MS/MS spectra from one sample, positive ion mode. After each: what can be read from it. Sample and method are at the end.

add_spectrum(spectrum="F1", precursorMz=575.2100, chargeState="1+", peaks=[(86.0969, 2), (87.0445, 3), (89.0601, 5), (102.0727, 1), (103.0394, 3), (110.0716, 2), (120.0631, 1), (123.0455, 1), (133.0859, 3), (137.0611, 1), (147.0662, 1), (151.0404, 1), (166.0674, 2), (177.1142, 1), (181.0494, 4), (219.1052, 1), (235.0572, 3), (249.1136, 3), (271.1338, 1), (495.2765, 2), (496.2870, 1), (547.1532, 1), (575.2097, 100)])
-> By mass alone: 103.0394 C4H7O3+, 89.0601 C4H9O2+, 87.0445 C4H7O2+, 86.0969 C5H12N+. Formula: undetermined. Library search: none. Retention 143 s.

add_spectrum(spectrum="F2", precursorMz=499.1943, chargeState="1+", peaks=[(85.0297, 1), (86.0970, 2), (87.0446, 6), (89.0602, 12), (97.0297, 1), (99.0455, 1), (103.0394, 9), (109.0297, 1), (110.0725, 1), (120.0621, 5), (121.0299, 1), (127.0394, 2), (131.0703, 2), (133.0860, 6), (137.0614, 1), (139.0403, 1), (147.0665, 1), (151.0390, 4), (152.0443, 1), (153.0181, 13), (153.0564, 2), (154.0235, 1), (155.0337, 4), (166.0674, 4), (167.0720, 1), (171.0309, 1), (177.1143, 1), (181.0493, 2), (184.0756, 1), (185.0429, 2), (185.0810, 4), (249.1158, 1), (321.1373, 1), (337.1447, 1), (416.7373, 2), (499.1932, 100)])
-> By mass alone: 127.0394 C6H7O3+, 103.0394 C4H7O3+, 89.0602 C4H9O2+, 87.0446 C4H7O2+, 86.0970 C5H12N+. Formula: undetermined. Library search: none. Retention 143 s.

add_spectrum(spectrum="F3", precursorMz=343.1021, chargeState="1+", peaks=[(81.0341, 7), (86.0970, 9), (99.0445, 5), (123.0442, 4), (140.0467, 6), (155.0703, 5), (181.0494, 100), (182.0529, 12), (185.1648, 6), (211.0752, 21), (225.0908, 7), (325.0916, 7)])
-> [M+H-H2O]+ of C15H20O10; a weak lead is COc1cc(C(=O)OCC2OC(O)C(O)C(O)C2O)cc(OC)c1O or something close to it. Retention 144 s.
Fragment ions: m/z 325.0916 C15H17O8+ | m/z 211.0752 C14H11O2+ | m/z 181.0494 C9H9O4+ | m/z 155.0703 C8H11O3+ | m/z 123.0442 C7H7O2+ | m/z 99.0445 C5H7O2+ | m/z 81.0341 C5H5O+
Ranked candidates for C15H20O10 [M+H-H2O]+: COc1cc(C(=O)OCC2OC(O)C(O)C(O)C2O)cc(OC)c1O (0.38) | Benzoic acid + 1O, 2MeO, O-Hex, COc1cc(C(=O)OC2OC(CO)C(O)C(O)C2O)cc(OC)c1O (0.06) | none of these (0.56)

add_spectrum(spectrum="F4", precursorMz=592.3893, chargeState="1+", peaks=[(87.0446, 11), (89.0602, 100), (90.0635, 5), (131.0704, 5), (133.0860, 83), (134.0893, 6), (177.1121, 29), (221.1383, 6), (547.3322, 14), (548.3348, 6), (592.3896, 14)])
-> C26H58NO13+; most likely C26H54O13 as [M+NH4]+. No structure assigned. Retention 146 s.
Fragment ions: m/z 592.3896 C26H58NO13+ precursor | m/z 547.3322 C24H51O13+ | m/z 221.1383 C10H21O5+ | m/z 131.0704 C6H11O3+ | m/z 89.0602 C4H9O2+ | m/z 87.0446 C4H7O2+
Ranked candidates for C26H54O13 [M+NH4]+: CCOCCOCCOCCOCCOCCOCCOCCOCCOCCOCCOCCOCCO (0.43) | OCCOCCOCCOCCOCCOCCCCOCCOCCOCCOCCOCCOCCO (0.05) | none of these (0.52)

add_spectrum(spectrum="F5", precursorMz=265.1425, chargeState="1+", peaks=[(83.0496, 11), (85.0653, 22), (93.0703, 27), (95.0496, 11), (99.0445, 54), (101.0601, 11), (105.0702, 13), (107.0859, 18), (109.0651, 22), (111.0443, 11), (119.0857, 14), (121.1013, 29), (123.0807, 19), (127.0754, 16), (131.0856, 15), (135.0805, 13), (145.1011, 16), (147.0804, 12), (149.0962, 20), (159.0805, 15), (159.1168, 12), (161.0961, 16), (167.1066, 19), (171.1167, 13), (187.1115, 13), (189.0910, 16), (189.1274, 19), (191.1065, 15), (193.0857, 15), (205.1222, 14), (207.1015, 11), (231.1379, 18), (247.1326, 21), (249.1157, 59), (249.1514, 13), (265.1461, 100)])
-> Losses from the precursor: H2O to 247.1326, C2H4O2 to 205.1222, C6H10O4 to 119.0857. By mass alone: 171.1167 C13H15+, 159.1168 C12H15+, 145.1011 C11H13+, 131.0856 C10H11+, 123.0807 C8H11O+, 121.1013 C9H13+, 119.0857 C9H11+, 111.0443 C6H7O2+, 109.0651 C7H9O+, 107.0859 C8H11+, 105.0702 C8H9+, 101.0601 C5H9O2+, 99.0445 C5H7O2+, 95.0496 C6H7O+, 93.0703 C7H9+, 85.0653 C5H9O+, 83.0496 C5H7O+. Formula: undetermined. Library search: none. Retention 147 s.

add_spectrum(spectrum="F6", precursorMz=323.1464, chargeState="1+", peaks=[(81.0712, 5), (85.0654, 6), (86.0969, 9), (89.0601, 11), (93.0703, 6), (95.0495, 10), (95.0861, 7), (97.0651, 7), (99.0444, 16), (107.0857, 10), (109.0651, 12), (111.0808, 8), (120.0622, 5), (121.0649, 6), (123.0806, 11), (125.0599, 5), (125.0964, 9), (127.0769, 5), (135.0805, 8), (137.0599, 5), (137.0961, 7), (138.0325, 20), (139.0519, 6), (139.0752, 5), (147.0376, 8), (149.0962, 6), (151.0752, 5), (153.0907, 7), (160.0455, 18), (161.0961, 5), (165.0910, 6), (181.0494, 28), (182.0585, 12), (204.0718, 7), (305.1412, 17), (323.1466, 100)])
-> By mass alone: 149.0962 C10H13O+, 125.0964 C8H13O+, 125.0599 C7H9O2+, 123.0806 C8H11O+, 121.0649 C8H9O+, 111.0808 C7H11O+, 109.0651 C7H9O+, 107.0857 C8H11+, 99.0444 C5H7O2+, 97.0651 C6H9O+, 95.0861 C7H11+, 95.0495 C6H7O+, 93.0703 C7H9+, 89.0601 C4H9O2+, 86.0969 C5H12N+, 85.0654 C5H9O+. Formula: undetermined. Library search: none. Retention 148 s.

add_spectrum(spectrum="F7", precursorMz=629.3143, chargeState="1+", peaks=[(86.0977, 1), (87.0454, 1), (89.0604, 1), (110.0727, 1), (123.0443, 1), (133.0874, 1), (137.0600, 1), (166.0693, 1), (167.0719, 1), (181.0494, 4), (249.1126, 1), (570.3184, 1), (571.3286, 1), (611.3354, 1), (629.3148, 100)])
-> By mass alone: 123.0443 C7H7O2+, 89.0604 C4H9O2+. Formula: undetermined. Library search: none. Retention 150 s.

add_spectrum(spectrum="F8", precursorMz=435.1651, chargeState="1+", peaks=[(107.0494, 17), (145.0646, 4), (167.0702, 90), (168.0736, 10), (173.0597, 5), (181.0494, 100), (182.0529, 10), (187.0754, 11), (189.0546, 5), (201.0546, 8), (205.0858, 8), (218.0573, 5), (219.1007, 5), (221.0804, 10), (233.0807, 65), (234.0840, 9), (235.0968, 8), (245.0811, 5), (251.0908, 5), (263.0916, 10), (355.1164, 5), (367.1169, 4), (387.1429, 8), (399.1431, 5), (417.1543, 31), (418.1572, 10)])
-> [M+H]+ of C22H26O9; a weak lead is Ciwujiatone, COc1cc(C(=O)C2COC(c3cc(OC)c(O)c(OC)c3)C2CO)cc(OC)c1O or something close to it. Likely class: Furanoid lignans. Retention 151 s.
Fragment ions: m/z 417.1543 C22H25O8+ | m/z 399.1431 C22H23O7+ | m/z 387.1429 C21H23O7+ | m/z 367.1169 C21H19O6+ | m/z 355.1164 C20H19O6+ | m/z 263.0916 C14H15O5+ | m/z 251.0908 C13H15O5+ | m/z 245.0811 C14H13O4+ | m/z 235.0968 C13H15O4+ | m/z 233.0807 C13H13O4+ | m/z 221.0804 C12H13O4+ | m/z 219.1007 C13H15O3+ | m/z 205.0858 C12H13O3+ | m/z 201.0546 C12H9O3+ | m/z 189.0546 C11H9O3+ | m/z 187.0754 C12H11O2+ | m/z 181.0494 C9H9O4+ | m/z 173.0597 C11H9O2+ | m/z 167.0702 C9H11O3+ | m/z 145.0646 C10H9O+ | m/z 107.0494 C7H7O+
Ranked candidates for C22H26O9 [M+H]+: Ciwujiatone, COc1cc(C(=O)C2COC(c3cc(OC)c(O)c(OC)c3)C2CO)cc(OC)c1O (0.45) | COc1cc(C2OCC3C2COC3(O)c2cc(OC)c(O)c(OC)c2)cc(OC)c1O (in silico) (0.03) | none of these (0.52)

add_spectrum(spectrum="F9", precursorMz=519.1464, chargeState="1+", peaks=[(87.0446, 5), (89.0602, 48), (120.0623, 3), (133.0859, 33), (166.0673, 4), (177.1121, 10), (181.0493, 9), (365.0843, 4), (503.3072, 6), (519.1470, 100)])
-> [M+Na]+ of C23H28O12; a weak lead is COc1cc(C(=O)OCC2OC(Oc3ccc(CCO)cc3O)C(O)C(O)C2O)cc(OC)c1O or something close to it. Retention 151 s.
Fragment ions: m/z 519.1470 C23H28NaO12+ precursor | m/z 365.0843 C15H18NaO9+ | m/z 181.0493 C9H9O4+ | m/z 89.0602 C4H9O2+ | m/z 87.0446 C4H7O2+
Ranked candidates for C23H28O12 [M+Na]+: COc1cc(CO)ccc1OC1OC(COC(=O)c2cc(OC)c(O)c(OC)c2)C(O)C(O)C1O (0.18) | COc1cc(C(=O)OCC2OC(Oc3ccc(CCO)cc3O)C(O)C(O)C2O)cc(OC)c1O (0.11) | COc1cc(C(=O)OCC2OC(Oc3cc(CCO)ccc3O)C(O)C(O)C2O)cc(OC)c1O (0.04) | COc1cc(C(=O)OCC2OC(OCCc3ccc(O)c(O)c3)C(O)C(O)C2O)cc(OC)c1O (0.04) | none of these (0.63)

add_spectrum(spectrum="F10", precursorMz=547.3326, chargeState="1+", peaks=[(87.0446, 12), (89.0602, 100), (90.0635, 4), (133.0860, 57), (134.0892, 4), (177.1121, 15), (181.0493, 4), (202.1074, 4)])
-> Likely dodecaethylene glycol, OCCOCCOCCOCCOCCOCCOCCOCCOCCOCCOCCOCCO (C24H50O13, [M+H]+). Likely class: Organooxygen compounds. Retention 152 s.
Fragment ions: m/z 181.0493 C9H9O4+ | m/z 89.0602 C4H9O2+ | m/z 87.0446 C4H7O2+
Ranked candidates for C24H50O13 [M+H]+: dodecaethylene glycol, OCCOCCOCCOCCOCCOCCOCCOCCOCCOCCOCCOCCO (0.82) | none of these (0.18)

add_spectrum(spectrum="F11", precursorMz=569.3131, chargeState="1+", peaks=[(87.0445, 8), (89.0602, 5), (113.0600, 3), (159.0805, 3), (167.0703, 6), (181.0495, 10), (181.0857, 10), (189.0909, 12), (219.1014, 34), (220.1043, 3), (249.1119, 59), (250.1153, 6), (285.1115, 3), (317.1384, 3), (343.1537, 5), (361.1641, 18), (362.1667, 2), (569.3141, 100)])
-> Likely dodecaethylene glycol, OCCOCCOCCOCCOCCOCCOCCOCCOCCOCCOCCOCCO (C24H50O13, [M+Na]+). Another ion of the same compound would help confirm this. Retention 152 s.
Fragment ions: m/z 569.3141 C24H50NaO13+ precursor | m/z 249.1119 C14H17O4+ | m/z 219.1014 C13H15O3+ | m/z 189.0909 C12H13O2+ | m/z 181.0857 C10H13O3+ | m/z 181.0495 C9H9O4+ | m/z 167.0703 C9H11O3+ | m/z 159.0805 C11H11O+ | m/z 113.0600 C6H9O2+ | m/z 89.0602 C4H9O2+ | m/z 87.0445 C4H7O2+

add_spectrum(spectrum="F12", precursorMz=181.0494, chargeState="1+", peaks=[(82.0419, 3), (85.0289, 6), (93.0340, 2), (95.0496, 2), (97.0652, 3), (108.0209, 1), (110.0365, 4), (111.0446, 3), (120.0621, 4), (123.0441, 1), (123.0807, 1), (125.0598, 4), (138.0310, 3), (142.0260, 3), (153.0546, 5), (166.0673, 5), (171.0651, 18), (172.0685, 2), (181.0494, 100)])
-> [M+H-H2O]+ of C9H10O5; best candidate, uncertain: Syringic acid, COc1cc(C(=O)O)cc(OC)c1O. Retention 153 s.
Fragment ions: m/z 181.0494 C9H9O4+ precursor | m/z 153.0546 C8H9O3+ | m/z 142.0260 C6H6O4+• | m/z 138.0310 C7H6O3+• | m/z 125.0598 C7H9O2+ | m/z 123.0441 C7H7O2+ | m/z 111.0446 C6H7O2+ | m/z 110.0365 C6H6O2+• | m/z 97.0652 C6H9O+ | m/z 95.0496 C6H7O+ | m/z 93.0340 C6H5O+ | m/z 85.0289 C4H5O2+
Ranked candidates for C9H10O5 [M+H-H2O]+: Syringic acid, COc1cc(C(=O)O)cc(OC)c1O (0.55) | 3-Hydroxy-4,5-dimethoxybenzoic acid, COc1cc(C(=O)O)cc(O)c1OC (0.04) | none of these (0.41)

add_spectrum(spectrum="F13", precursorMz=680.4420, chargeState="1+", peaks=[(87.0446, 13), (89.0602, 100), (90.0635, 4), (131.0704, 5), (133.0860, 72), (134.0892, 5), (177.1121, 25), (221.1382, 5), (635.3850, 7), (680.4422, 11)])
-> C30H66NO15+; most likely C30H62O15 as [M+NH4]+. No structure assigned. Retention 154 s.
Fragment ions: m/z 680.4422 C30H66NO15+ precursor | m/z 635.3850 C28H59O15+ | m/z 221.1382 C10H21O5+ | m/z 131.0704 C6H11O3+ | m/z 89.0602 C4H9O2+ | m/z 87.0446 C4H7O2+
Ranked candidates for C30H62O15 [M+NH4]+: CCOCCOCCOCCOCCOCCOCCOCCOCCOCCOCCOCCOCCOCCOCCO (0.43) | OCCOCCOCCOCCOCCOCCOCCCCOCCOCCOCCOCCOCCOCCOCCO (0.17) | none of these (0.40)

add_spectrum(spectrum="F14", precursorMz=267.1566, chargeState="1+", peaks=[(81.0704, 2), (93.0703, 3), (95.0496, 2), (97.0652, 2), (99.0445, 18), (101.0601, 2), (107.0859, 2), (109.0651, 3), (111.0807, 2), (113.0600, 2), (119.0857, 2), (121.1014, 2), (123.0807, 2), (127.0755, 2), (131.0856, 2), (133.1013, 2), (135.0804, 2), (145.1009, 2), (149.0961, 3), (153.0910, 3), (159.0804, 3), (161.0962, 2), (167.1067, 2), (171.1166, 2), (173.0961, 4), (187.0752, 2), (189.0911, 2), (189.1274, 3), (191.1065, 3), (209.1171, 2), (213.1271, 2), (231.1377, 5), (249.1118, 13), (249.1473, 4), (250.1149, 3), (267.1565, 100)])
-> C13H24NaO4+; most likely C13H24O4 as [M+Na]+. No structure assigned. Another ion of the same compound would help confirm this. Retention 154 s.
Fragment ions: m/z 267.1565 C13H24NaO4+ precursor | m/z 249.1473 C13H22NaO3+ | m/z 189.1274 C13H17O+ | m/z 171.1166 C13H15+ | m/z 167.1067 C10H15O2+ | m/z 161.0962 C11H13O+ | m/z 153.0910 C9H13O2+ | m/z 149.0961 C10H13O+ | m/z 145.1009 C11H13+ | m/z 135.0804 C9H11O+ | m/z 131.0856 C10H11+ | m/z 127.0755 C7H11O2+ | m/z 123.0807 C8H11O+ | m/z 121.1014 C9H13+ | m/z 119.0857 C9H11+ | m/z 113.0600 C6H9O2+ | m/z 111.0807 C7H11O+ | m/z 109.0651 C7H9O+ | m/z 107.0859 C8H11+ | m/z 101.0601 C5H9O2+ | m/z 99.0445 C5H7O2+ | m/z 97.0652 C6H9O+ | m/z 95.0496 C6H7O+ | m/z 93.0703 C7H9+ | m/z 81.0704 C6H9+

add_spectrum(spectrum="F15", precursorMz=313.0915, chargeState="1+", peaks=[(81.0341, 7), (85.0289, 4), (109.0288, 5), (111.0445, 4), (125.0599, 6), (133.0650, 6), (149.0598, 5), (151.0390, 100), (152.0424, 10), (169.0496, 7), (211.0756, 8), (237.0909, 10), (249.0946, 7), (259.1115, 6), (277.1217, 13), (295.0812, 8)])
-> Best ion formula, uncertain: C14H17O8+. Retention 155 s.
Fragment ions: m/z 295.0812 C14H15O7+ | m/z 169.0496 C8H9O4+ | m/z 151.0390 C8H7O3+ | m/z 149.0598 C9H9O2+ | m/z 133.0650 C9H9O+ | m/z 125.0599 C7H9O2+ | m/z 111.0445 C6H7O2+ | m/z 109.0288 C6H5O2+ | m/z 85.0289 C4H5O2+ | m/z 81.0341 C5H5O+

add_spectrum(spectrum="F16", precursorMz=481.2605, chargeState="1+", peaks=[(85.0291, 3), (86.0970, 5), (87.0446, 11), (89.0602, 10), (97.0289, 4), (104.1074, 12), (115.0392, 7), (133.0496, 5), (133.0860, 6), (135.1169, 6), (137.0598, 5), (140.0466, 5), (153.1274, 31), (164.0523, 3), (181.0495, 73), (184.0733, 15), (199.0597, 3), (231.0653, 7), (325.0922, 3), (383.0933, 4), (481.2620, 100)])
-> [M+Na]+ of C20H42O11; best candidate, uncertain: decaethylene glycol, OCCOCCOCCOCCOCCOCCOCCOCCOCCOCCO. Another ion of the same compound would help confirm this. Retention 155 s.
Fragment ions: m/z 481.2620 C20H42NaO11+ precursor | m/z 199.0597 C9H11O5+ | m/z 184.0733 C9H12O4+• | m/z 181.0495 C9H9O4+ | m/z 153.1274 C10H17O+ | m/z 137.0598 C8H9O2+ | m/z 135.1169 C10H15+ | m/z 133.0496 C5H9O4+ | m/z 115.0392 C5H7O3+ | m/z 97.0289 C5H5O2+ | m/z 89.0602 C4H9O2+ | m/z 87.0446 C4H7O2+ | m/z 85.0291 C4H5O2+

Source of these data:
Source given for the study: Homo sapiens
Mass spectrometer: Q Exactive
Preparation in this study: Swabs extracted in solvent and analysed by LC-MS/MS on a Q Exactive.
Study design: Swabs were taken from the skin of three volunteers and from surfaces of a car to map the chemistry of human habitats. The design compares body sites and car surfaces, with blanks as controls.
Material: car surface swab
Area: driver
Title: MS Group 3 through 3
MassIVE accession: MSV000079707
